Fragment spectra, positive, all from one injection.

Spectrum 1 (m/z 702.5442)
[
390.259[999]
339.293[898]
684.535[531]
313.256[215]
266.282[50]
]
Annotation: Ion formula probably C39H77NO7P+. Class: Glycerophospholipids. Observed at 22.1 min.
Fragment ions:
- 339.293: C24H37N+•
- 684.535: C39H75NO6P+ (loss of H2O)

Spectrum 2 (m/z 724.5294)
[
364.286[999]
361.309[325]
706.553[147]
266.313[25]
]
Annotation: Composition C41H75NO7P+; not identified further. This scan alone may not settle the call. Observed at 20.8 min.
Fragment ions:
- 364.286: C22H38NO3+

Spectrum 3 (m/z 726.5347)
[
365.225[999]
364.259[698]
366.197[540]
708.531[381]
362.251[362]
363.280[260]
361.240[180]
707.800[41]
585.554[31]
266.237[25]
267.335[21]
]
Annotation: Ion formula probably C41H75NO7P+. Class: Glycerophospholipids. What was isolated is the M+2 isotope of that ion. Observed at 20.6 min.

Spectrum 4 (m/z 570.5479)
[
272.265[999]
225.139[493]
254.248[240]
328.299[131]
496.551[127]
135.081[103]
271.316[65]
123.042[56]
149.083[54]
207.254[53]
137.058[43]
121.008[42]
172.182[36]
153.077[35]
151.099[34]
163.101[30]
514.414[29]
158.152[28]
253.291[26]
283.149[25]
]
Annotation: Ion formula probably C35H72NO4+. This scan alone may not settle the call. Some main peaks are unassigned, so the spectrum may be mixed. Observed at 20.4 min.

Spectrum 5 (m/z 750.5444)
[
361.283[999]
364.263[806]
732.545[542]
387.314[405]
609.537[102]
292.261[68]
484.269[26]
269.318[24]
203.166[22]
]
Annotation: Ion formula probably C43H77NO7P+. Observed at 20.7 min.

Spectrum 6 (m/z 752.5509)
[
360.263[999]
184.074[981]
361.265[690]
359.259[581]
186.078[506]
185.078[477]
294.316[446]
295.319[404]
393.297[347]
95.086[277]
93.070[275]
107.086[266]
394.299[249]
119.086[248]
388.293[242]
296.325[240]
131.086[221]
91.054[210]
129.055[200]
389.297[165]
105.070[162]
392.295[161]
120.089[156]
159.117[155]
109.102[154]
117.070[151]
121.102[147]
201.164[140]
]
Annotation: By mass alone: 159.117 C12H15+, 131.086 C10H11+, 121.102 C9H13+, 119.086 C9H11+, 117.070 C9H9+, 109.102 C8H13+, 107.086 C8H11+, 105.070 C8H9+, 95.086 C7H11+, 93.070 C7H9+, 91.054 C7H7+. Observed at 21.3 min.

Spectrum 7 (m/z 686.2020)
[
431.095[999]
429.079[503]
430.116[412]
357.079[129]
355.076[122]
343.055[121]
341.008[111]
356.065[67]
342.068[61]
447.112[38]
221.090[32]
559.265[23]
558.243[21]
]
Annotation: Reads as siloxane background ion. This scan alone may not settle the call. Observed at 22.0 min.

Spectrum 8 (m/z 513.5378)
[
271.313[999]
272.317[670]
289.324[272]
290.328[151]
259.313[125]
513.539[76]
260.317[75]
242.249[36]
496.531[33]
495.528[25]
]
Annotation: Reads as inorganic or metal-containing ion. This scan alone may not settle the call. Observed at 20.3 min.

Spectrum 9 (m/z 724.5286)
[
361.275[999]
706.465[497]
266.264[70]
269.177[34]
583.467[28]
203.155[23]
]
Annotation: Ion formula probably C41H75NO7P+. Observed at 20.6 min.
Fragment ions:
- 361.275: C23H37O3+

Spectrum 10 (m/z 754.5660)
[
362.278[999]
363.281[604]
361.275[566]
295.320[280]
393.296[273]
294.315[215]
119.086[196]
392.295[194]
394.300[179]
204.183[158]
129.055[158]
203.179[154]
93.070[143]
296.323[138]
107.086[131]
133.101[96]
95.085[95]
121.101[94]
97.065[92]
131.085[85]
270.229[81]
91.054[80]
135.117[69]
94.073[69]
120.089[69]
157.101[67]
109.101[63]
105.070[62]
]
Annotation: By mass alone: 157.101 C12H13+, 135.117 C10H15+, 133.101 C10H13+, 131.085 C10H11+, 129.055 C6H9O3+, 121.101 C9H13+, 119.086 C9H11+, 107.086 C8H11+, 105.070 C8H9+, 97.065 C6H9O+, 95.085 C7H11+, 93.070 C7H9+, 91.054 C7H7+. Observed at 22.2 min.

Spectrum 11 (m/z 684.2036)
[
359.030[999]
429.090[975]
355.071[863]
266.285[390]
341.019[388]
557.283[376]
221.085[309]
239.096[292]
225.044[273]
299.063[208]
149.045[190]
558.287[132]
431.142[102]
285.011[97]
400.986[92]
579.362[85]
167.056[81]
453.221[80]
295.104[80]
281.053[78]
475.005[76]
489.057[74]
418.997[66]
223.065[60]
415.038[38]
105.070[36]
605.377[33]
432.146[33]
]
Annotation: Reads as siloxane background ion. Observed at 22.1 min.

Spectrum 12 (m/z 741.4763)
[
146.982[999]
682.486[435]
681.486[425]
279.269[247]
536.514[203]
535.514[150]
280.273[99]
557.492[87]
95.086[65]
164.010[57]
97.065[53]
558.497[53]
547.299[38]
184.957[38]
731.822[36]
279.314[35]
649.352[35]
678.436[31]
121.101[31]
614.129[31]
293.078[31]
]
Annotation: By mass alone: 97.065 C6H9O+, 95.086 C7H11+. Observed at 21.7 min.

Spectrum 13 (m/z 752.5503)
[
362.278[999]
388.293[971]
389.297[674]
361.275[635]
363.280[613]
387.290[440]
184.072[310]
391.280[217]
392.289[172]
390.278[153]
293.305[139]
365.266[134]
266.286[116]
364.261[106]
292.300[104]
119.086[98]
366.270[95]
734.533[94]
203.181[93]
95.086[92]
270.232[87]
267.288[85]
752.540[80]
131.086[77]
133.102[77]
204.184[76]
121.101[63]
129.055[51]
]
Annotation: Ion formula probably C43H77NO7P+. What was isolated is the M+2 isotope of that ion. Observed at 20.8 min.

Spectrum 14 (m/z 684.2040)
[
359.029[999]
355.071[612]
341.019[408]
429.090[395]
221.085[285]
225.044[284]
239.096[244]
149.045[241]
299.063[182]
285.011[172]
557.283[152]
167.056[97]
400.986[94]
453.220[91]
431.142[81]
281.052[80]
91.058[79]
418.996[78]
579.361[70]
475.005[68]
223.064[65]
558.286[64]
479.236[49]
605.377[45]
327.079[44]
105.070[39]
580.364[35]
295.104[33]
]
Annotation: Reads as siloxane background ion. Observed at 22.0 min.

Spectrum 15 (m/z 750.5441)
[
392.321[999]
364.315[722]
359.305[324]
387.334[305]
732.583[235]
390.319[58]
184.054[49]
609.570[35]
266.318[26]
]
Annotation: Ion formula probably C43H77NO7P+. Observed at 21.4 min.

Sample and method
Sample origin: Homo sapiens
Acquired on: LTQ Orbitrap Velos
Study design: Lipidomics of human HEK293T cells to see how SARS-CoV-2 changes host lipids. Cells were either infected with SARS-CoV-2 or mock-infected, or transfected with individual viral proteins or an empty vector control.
Material: cells
Treatment: SARS-CoV-2 infection (USA-WA1/2020)
Strain: HEK293T-ACE2
Data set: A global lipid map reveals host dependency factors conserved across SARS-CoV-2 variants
